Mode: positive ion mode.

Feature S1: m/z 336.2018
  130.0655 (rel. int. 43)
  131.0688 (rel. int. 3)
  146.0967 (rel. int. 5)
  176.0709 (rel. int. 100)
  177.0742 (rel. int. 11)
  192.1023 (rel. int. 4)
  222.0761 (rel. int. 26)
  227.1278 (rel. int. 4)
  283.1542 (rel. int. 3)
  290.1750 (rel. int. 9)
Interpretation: Best ion formula, uncertain: C15H30NO7+. RT 3.1 min.
Peak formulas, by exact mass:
- 176.0709 C10H10NO2+

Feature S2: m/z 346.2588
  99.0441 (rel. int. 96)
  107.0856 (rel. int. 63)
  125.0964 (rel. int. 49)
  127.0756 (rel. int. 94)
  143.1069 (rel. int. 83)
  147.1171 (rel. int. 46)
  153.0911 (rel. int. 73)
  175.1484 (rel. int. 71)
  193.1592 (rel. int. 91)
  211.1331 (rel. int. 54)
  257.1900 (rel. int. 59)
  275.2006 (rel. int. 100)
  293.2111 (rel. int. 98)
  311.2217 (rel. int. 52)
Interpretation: Likely formula C18H32O5 ([M+NH4]+, ion C18H36NO5+). RT 3.2 min.
Peak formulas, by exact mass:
- 99.0441 C5H7O2+
- 107.0856 C8H11+
- 125.0964 C8H13O+
- 127.0756 C7H11O2+
- 143.1069 C8H15O2+
- 147.1171 C11H15+
- 153.0911 C9H13O2+
- 175.1484 C13H19+
- 257.1900 C18H25O+
- 275.2006 C18H27O2+
- 293.2111 C18H29O3+
- 311.2217 C18H31O4+

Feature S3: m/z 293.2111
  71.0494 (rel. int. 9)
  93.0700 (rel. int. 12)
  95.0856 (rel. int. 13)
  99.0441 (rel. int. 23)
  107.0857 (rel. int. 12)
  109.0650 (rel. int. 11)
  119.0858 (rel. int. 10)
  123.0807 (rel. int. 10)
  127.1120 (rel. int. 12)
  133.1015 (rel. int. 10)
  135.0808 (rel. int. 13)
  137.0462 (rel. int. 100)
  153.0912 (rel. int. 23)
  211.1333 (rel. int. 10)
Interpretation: Likely formula C18H28O3 ([M+H]+, ion C18H29O3+). RT 3.2 min.
Peak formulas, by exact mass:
- 71.0494 C4H7O+
- 93.0700 C7H9+
- 95.0856 C7H11+
- 99.0441 C5H7O2+
- 107.0857 C8H11+
- 109.0650 C7H9O+
- 119.0858 C9H11+
- 123.0807 C8H11O+
- 127.1120 C8H15O+
- 133.1015 C10H13+
- 135.0808 C9H11O+
- 153.0912 C9H13O2+
- 211.1333 C12H19O3+

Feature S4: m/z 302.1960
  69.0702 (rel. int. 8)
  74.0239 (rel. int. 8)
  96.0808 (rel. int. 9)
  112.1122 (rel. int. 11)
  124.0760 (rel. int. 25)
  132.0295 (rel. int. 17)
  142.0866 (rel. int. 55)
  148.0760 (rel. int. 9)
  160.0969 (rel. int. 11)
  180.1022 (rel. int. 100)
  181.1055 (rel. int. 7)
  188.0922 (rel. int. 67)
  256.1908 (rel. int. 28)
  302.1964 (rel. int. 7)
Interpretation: Likely formula C15H27NO5 ([M+H]+, ion C15H28NO5+). Likely class: Carboxylic acids and derivatives. RT 3.2 min.
Peak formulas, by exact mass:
- 69.0702 C5H9+
- 74.0239 C2H4NO2+
- 96.0808 C6H10N+
- 112.1122 C7H14N+
- 124.0760 C7H10NO+
- 132.0295 C4H6NO4+
- 142.0866 C7H12NO2+
- 148.0760 C9H10NO+
- 160.0969 C7H14NO3+
- 188.0922 C8H14NO4+
- 256.1908 C14H26NO3+
- 302.1964 precursor

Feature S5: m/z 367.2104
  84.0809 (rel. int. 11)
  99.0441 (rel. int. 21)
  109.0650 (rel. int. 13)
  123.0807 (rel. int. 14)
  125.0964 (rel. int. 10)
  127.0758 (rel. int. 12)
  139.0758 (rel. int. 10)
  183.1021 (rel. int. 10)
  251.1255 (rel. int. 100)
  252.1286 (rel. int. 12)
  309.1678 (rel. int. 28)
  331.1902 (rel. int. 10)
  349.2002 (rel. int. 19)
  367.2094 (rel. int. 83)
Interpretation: Probably not a sample metabolite as such: magnesium adduct ion, MgC16H36O5Cl+. RT 3.2 min.

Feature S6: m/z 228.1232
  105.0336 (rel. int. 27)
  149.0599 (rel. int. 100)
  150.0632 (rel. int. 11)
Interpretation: [M+NH4]+ of C11H14O4, probably 2-(2-Hydroxyethoxy)ethyl benzoate, O=C(OCCOCCO)c1ccccc1. Likely class: Benzene and substituted derivatives. RT 3.2 min.
Peak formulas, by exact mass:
- 105.0336 C7H5O+ benzoyl
- 149.0599 C9H9O2+
Chance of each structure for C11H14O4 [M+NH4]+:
- 2-(2-Hydroxyethoxy)ethyl benzoate, O=C(OCCOCCO)c1ccccc1 (0.82)
- none of these (0.18)

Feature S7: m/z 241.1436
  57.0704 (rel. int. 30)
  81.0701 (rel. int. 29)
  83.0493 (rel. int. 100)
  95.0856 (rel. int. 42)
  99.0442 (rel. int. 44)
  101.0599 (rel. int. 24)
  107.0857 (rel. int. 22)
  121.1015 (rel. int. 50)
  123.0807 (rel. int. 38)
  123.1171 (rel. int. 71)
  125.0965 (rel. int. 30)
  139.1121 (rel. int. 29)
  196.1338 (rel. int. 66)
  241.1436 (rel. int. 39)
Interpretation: Likely formula C13H20O4 ([M+H]+, ion C13H21O4+). RT 3.2 min.
Peak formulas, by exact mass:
- 57.0704 C4H9+
- 81.0701 C6H9+
- 83.0493 C5H7O+
- 95.0856 C7H11+
- 99.0442 C5H7O2+
- 101.0599 C5H9O2+
- 107.0857 C8H11+
- 121.1015 C9H13+
- 123.0807 C8H11O+
- 123.1171 C9H15+
- 125.0965 C8H13O+
- 139.1121 C9H15O+
- 241.1436 precursor

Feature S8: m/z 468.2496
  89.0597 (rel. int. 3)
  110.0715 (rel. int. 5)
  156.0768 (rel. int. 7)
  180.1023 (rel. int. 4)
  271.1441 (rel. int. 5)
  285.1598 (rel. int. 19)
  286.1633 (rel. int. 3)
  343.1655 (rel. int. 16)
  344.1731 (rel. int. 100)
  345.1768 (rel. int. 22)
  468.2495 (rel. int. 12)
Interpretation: Best ion formula, uncertain: C26H34N3O5+. A better scan would help confirm this. RT 3.2 min.
Peak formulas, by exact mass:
- 110.0715 C5H8N3+
- 156.0768 C6H10N3O2+
- 271.1441 C16H19N2O2+
- 285.1598 C17H21N2O2+
- 343.1655 C19H23N2O4+
- 344.1731 C19H24N2O4+•
- 468.2495 precursor

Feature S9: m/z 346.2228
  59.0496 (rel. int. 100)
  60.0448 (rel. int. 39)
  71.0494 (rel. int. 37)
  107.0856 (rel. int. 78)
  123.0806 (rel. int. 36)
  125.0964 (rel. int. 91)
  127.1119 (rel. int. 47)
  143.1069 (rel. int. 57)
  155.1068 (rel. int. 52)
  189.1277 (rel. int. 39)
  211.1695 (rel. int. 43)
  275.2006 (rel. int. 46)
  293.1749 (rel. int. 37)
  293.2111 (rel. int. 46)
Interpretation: Best ion formula, uncertain: C17H32NO6+. RT 3.2 min.
Peak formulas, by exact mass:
- 59.0496 C3H7O+
- 71.0494 C4H7O+
- 107.0856 C8H11+
- 123.0806 C8H11O+
- 125.0964 C8H13O+
- 127.1119 C8H15O+
- 143.1069 C8H15O2+
- 155.1068 C9H15O2+
- 189.1277 C13H17O+
- 211.1695 C13H23O2+
- 293.1749 C17H25O4+

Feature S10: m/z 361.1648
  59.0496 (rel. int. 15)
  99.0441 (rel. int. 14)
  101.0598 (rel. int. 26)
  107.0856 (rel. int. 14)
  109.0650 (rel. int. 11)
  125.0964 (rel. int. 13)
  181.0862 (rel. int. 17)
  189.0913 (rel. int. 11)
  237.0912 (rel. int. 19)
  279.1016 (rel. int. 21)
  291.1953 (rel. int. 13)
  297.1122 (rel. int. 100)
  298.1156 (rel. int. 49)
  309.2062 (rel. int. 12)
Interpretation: Likely formula C20H24O6 ([M+H]+, ion C20H25O6+). RT 3.3 min.
Peak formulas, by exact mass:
- 59.0496 C3H7O+
- 99.0441 C5H7O2+
- 101.0598 C5H9O2+
- 107.0856 C8H11+
- 109.0650 C7H9O+
- 125.0964 C8H13O+
- 181.0862 C10H13O3+
- 189.0913 C12H13O2+
- 279.1016 C18H15O3+
- 297.1122 C18H17O4+
Chance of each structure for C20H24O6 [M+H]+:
- Dihydrodehydrodiconiferyl alcohol, COc1cc(C2Oc3c(OC)cc(CCCO)cc3C2CO)ccc1O (0.20)
- Fisetinidol-4beta-ol 3,4,7,3',4'-pentamethyl ether, COc1ccc2c(c1)OC(c1ccc(OC)c(OC)c1)C(OC)C2OC (0.07)
- COC(=O)c1ccc(C=CC2=CC(OC)(OC)C=CC2(OC)OC)cc1 (0.04)
- none of these (0.69)

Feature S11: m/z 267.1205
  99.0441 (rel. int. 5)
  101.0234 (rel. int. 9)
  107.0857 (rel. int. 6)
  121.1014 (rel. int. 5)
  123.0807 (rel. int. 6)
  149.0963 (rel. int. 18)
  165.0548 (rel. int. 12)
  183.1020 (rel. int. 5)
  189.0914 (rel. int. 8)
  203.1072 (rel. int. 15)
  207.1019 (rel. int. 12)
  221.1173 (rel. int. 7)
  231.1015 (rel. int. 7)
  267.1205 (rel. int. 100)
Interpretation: Likely formula C12H20O5 ([M+Na]+, ion C12H20NaO5+). A better scan would help confirm this. RT 3.3 min.
Peak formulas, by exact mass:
- 99.0441 C5H7O2+
- 101.0234 C4H5O3+
- 107.0857 C8H11+
- 121.1014 C9H13+
- 123.0807 C8H11O+
- 149.0963 C10H13O+
- 165.0548 C9H9O3+
- 183.1020 C10H15O3+
- 189.0914 C12H13O2+
- 207.1019 C12H15O3+
- 267.1205 precursor

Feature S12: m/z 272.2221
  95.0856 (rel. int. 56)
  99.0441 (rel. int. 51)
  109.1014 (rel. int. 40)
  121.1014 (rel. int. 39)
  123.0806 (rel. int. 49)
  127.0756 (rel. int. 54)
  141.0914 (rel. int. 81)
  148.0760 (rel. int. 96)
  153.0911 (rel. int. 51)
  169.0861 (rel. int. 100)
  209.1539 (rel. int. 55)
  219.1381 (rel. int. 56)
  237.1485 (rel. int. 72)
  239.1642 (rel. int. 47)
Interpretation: Likely formula C15H26O3 ([M+NH4]+, ion C15H30NO3+). RT 3.3 min.
Peak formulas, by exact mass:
- 95.0856 C7H11+
- 99.0441 C5H7O2+
- 109.1014 C8H13+
- 121.1014 C9H13+
- 123.0806 C8H11O+
- 127.0756 C7H11O2+
- 141.0914 C8H13O2+
- 209.1539 C13H21O2+

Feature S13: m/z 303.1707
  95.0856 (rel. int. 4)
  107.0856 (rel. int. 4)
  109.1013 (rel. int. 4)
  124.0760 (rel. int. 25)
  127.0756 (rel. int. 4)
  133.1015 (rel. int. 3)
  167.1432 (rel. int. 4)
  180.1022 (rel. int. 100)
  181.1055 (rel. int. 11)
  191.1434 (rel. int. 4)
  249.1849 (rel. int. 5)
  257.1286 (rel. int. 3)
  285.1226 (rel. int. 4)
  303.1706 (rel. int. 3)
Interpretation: Best ion formula, uncertain: C17H23N2O3+. RT 3.3 min.
Peak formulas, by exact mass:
- 95.0856 C7H11+
- 124.0760 C7H10NO+
- 167.1432 C11H19O+
- 180.1022 C10H14NO2+
- 191.1434 C13H19O+
- 303.1706 precursor

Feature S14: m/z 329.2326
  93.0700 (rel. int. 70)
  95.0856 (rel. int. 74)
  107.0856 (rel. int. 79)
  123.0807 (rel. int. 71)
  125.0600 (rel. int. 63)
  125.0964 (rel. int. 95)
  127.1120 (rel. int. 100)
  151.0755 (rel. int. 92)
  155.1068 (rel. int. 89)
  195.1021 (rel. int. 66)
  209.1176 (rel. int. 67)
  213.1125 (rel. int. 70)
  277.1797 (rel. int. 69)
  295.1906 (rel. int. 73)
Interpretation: Likely formula C18H32O5 ([M+H]+, ion C18H33O5+). RT 3.3 min.
Peak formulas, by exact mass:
- 93.0700 C7H9+
- 95.0856 C7H11+
- 107.0856 C8H11+
- 123.0807 C8H11O+
- 125.0600 C7H9O2+
- 125.0964 C8H13O+
- 127.1120 C8H15O+
- 151.0755 C9H11O2+
- 155.1068 C9H15O2+
- 213.1125 C11H17O4+
- 277.1797 C17H25O3+
- 295.1906 C17H27O4+

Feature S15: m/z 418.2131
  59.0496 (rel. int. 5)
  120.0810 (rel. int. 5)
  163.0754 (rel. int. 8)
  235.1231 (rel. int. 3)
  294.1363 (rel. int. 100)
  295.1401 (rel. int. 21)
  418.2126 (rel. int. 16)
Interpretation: By mass alone: 120.0810 C8H10N+, 59.0496 C3H7O+. Formula candidates: C25H28N3O3+ (87% of fragment height). RT 3.3 min.

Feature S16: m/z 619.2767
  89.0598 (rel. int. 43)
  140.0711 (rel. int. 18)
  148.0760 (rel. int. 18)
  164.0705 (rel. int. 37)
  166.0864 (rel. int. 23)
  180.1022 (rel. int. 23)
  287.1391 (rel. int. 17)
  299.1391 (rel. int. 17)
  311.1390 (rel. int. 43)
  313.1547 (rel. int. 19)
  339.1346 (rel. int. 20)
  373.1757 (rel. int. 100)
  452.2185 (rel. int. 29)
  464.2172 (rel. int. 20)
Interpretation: Likely formula C33H38N4O8 ([M+H]+, ion C33H39N4O8+). Likely class: Tetrapyrroles and derivatives. RT 3.3 min.
Peak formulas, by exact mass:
- 140.0711 C7H10NO2+
- 148.0760 C9H10NO+
- 164.0705 C9H10NO2+
- 166.0864 C9H12NO2+
- 180.1022 C10H14NO2+
- 287.1391 C16H19N2O3+
- 299.1391 C17H19N2O3+
- 311.1390 C18H19N2O3+
- 313.1547 C18H21N2O3+
- 339.1346 C19H19N2O4+
- 373.1757 C20H25N2O5+
- 452.2185 C25H30N3O5+
- 464.2172 C26H30N3O5+
Chance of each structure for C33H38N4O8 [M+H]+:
- C=CC1=C(C)C(Cc2[nH]c(C3c4[nH]c(CC5NC(=O)C(C)=C5CCO)c(C)c4C(=O)C3C(=O)O)c(CCC(=O)O)c2C)NC1=O (in silico) (0.12)
- none of these (0.88)

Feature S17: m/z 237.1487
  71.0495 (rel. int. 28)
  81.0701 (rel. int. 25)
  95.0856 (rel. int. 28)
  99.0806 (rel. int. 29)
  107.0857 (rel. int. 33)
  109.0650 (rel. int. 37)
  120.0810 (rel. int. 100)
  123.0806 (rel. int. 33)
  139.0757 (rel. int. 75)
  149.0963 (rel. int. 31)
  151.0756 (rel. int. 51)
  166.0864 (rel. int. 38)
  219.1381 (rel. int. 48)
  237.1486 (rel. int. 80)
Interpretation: Neutral losses: H2O to 219.1381. By mass alone: 151.0756 C9H11O2+, 149.0963 C10H13O+, 139.0757 C8H11O2+, 123.0806 C8H11O+, 109.0650 C7H9O+, 107.0857 C8H11+, 99.0806 C6H11O+, 95.0856 C7H11+, 81.0701 C6H9+, 71.0495 C4H7O+. RT 3.4 min.

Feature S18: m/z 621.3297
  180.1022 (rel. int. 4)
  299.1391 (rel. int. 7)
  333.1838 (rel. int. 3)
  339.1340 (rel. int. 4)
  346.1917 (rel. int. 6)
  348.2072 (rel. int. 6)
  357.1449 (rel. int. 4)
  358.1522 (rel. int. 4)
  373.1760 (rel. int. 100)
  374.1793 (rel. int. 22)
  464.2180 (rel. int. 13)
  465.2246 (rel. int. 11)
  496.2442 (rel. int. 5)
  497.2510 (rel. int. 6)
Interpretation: Best ion formula, uncertain: C34H45N4O7+. RT 3.4 min.
Peak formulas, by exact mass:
- 180.1022 C10H14NO2+
- 299.1391 C17H19N2O3+
- 339.1340 C19H19N2O4+
- 346.1917 C22H24N3O+
- 348.2072 C22H26N3O+
- 373.1760 C20H25N2O5+
- 464.2180 C26H30N3O5+
- 496.2442 C27H34N3O6+

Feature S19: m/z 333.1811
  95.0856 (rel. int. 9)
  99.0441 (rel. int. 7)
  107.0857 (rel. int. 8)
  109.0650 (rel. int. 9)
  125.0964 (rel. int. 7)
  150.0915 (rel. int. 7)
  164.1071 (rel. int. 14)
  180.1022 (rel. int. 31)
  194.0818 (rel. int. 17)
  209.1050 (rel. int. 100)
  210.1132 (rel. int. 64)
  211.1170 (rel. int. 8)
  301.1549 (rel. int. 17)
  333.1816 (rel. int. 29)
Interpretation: Best ion formula, uncertain: C18H25N2O4+. RT 3.4 min.
Peak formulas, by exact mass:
- 95.0856 C7H11+
- 99.0441 C5H7O2+
- 107.0857 C8H11+
- 109.0650 C7H9O+
- 125.0964 C8H13O+
- 150.0915 C9H12NO+
- 164.1071 C10H14NO+
- 180.1022 C10H14NO2+
- 194.0818 C10H12NO3+
- 209.1050 C11H15NO3+•
- 210.1132 C11H16NO3+
- 301.1549 C17H21N2O3+
- 333.1816 precursor

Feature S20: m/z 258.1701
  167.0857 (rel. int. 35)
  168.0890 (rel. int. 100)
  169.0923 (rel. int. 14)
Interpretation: Composition C13H24NO4+; not identified further. A better scan would help confirm this. Much of the strong signal is not assigned to this ion. RT 3.4 min.

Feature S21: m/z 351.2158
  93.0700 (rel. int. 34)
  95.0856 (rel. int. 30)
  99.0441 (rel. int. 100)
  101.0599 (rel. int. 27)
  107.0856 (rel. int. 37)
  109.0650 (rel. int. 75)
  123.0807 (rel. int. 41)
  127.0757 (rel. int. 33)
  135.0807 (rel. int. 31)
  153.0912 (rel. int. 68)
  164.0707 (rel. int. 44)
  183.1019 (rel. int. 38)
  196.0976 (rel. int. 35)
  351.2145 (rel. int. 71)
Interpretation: By mass alone: 153.0912 C9H13O2+, 135.0807 C9H11O+, 127.0757 C7H11O2+, 123.0807 C8H11O+, 109.0650 C7H9O+, 107.0856 C8H11+, 101.0599 C5H9O2+, 99.0441 C5H7O2+, 95.0856 C7H11+, 93.0700 C7H9+. Formula candidates: C20H31O5+ (90% of fragment height). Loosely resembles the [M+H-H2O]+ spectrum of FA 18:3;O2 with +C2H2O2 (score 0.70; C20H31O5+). RT 3.4 min.

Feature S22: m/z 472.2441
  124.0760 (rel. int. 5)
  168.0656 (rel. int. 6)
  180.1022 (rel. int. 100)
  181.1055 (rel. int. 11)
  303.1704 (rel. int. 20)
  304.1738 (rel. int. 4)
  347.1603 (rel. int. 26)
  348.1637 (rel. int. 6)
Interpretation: Likely formula C25H33N3O6 ([M+H]+, ion C25H34N3O6+). A better scan would help confirm this. RT 3.4 min.
Peak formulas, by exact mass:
- 124.0760 C7H10NO+
- 168.0656 C8H10NO3+
- 180.1022 C10H14NO2+
- 303.1704 C17H23N2O3+
- 347.1603 C18H23N2O5+

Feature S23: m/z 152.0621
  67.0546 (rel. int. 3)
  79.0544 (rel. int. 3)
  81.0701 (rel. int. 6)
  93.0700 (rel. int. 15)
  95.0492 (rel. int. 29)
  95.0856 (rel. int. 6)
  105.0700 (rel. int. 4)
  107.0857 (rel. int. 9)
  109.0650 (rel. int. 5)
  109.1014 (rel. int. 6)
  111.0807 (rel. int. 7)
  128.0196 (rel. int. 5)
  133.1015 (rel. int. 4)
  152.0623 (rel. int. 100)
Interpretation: No annotation. RT 3.4 min.

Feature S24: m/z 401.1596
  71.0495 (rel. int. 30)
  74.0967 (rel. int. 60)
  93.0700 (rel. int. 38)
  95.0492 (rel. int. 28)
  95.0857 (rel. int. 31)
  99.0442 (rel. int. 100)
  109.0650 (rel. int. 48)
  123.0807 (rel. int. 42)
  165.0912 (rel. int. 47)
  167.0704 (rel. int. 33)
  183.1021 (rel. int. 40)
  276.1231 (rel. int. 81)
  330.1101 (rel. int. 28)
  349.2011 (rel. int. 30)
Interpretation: By mass alone: 165.0912 C10H13O2+, 123.0807 C8H11O+, 109.0650 C7H9O+, 99.0442 C5H7O2+, 95.0857 C7H11+, 95.0492 C6H7O+, 93.0700 C7H9+, 74.0967 C4H12N+, 71.0495 C4H7O+. RT 3.5 min.

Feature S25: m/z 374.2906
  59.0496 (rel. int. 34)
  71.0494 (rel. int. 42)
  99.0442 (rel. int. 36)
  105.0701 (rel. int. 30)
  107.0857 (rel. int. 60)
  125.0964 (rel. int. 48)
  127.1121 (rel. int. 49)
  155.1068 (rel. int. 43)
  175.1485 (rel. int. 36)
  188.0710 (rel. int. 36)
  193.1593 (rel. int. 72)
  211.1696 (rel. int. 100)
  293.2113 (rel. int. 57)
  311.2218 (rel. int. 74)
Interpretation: Composition C20H40NO5+; not identified further. A better scan would help confirm this. RT 3.5 min.
Peak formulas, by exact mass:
- 59.0496 C3H7O+
- 71.0494 C4H7O+
- 99.0442 C5H7O2+
- 105.0701 C8H9+
- 107.0857 C8H11+
- 125.0964 C8H13O+
- 127.1121 C8H15O+
- 155.1068 C9H15O2+
- 175.1485 C13H19+
- 193.1593 C13H21O+
- 211.1696 C13H23O2+
- 293.2113 C18H29O3+
- 311.2218 C18H31O4+

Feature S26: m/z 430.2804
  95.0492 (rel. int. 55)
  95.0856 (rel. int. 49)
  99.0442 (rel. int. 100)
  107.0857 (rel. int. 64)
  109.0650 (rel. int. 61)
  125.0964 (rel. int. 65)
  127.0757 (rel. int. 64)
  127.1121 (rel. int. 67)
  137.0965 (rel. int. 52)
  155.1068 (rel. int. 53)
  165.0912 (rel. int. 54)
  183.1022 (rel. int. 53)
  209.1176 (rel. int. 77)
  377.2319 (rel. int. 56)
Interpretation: Likely formula C22H36O7 ([M+NH4]+, ion C22H40NO7+). RT 3.5 min.
Peak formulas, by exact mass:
- 95.0492 C6H7O+
- 95.0856 C7H11+
- 99.0442 C5H7O2+
- 107.0857 C8H11+
- 109.0650 C7H9O+
- 125.0964 C8H13O+
- 127.0757 C7H11O2+
- 127.1121 C8H15O+
- 137.0965 C9H13O+
- 155.1068 C9H15O2+
- 165.0912 C10H13O2+
- 183.1022 C10H15O3+
- 209.1176 C12H17O3+
- 377.2319 C22H33O5+

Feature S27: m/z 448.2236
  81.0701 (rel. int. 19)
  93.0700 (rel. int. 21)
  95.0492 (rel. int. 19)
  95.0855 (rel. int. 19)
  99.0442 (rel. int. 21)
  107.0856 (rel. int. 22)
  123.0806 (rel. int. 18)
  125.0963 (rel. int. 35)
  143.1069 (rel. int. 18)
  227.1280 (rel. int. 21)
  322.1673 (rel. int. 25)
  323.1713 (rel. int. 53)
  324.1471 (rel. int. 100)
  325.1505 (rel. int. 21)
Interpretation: By mass alone: 143.1069 C8H15O2+, 125.0963 C8H13O+, 123.0806 C8H11O+, 107.0856 C8H11+, 99.0442 C5H7O2+, 95.0855 C7H11+, 95.0492 C6H7O+, 93.0700 C7H9+, 81.0701 C6H9+. RT 3.5 min.

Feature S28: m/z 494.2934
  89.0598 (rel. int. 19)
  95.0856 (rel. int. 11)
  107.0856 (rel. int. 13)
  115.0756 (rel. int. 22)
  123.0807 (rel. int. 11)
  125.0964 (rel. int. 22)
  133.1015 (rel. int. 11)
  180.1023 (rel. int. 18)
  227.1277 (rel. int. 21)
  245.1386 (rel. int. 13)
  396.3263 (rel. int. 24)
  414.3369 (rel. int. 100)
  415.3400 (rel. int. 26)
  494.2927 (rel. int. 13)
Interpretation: Best ion formula, uncertain: C27H44NO5S+. RT 3.5 min.
Peak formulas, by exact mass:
- 95.0856 C7H11+
- 107.0856 C8H11+
- 115.0756 C6H11O2+
- 123.0807 C8H11O+
- 125.0964 C8H13O+
- 133.1015 C10H13+
- 180.1023 C10H14NO2+
- 227.1277 C12H19O4+
- 245.1386 C12H21O5+
- 396.3263 C27H42NO+
- 414.3369 C27H44NO2+
- 494.2927 precursor

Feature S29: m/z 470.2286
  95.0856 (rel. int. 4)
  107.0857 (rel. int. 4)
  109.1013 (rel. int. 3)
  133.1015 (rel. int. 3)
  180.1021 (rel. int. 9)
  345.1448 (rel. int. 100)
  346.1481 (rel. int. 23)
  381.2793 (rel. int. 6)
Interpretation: Formula candidates: C25H32N3O6+ (81% of fragment height). RT 3.5 min.

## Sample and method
Sample origin: Homo sapiens
Mass spectrometer: Q Exactive
Study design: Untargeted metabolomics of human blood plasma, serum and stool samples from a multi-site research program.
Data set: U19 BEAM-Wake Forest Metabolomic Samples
Tags: Serum, Plasma, Fecal
Accession: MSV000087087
